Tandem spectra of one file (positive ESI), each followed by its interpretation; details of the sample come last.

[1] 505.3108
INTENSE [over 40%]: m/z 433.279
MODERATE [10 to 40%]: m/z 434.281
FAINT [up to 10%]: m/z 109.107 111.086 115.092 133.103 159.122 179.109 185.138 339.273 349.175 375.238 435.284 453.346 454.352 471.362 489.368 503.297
Tentative formulas, best first: C28H45N2O4S+ (66% of fragment height). Retention time: 5.0 min.

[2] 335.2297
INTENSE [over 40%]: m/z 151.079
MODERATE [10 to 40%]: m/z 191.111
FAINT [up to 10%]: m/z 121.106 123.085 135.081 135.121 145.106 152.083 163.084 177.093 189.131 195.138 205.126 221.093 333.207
Tentative formulas, best first: C17H35O4S+ (65% of fragment height). Retention time: 6.1 min.

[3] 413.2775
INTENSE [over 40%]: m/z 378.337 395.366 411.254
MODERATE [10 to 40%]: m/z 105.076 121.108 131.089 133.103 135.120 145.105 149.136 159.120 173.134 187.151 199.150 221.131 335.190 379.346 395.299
Unassigned. Retention time: 5.9 min.

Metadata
Organism or sample type: Mus musculus
MS platform: impact
Study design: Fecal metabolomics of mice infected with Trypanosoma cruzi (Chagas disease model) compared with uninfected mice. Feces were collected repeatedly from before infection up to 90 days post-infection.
Treatment: Trypanosoma cruzi infection (CL+Luc)
Infection phase: pre
Method: LC-MS C18 positive ESI, maXis Impact
Extract: 50% methanol
Health: Chagas disease (infected)
Material: feces
Time: day 0 post-infection
Latitude and longitude as deposited: 32.84 N, 117.26 W
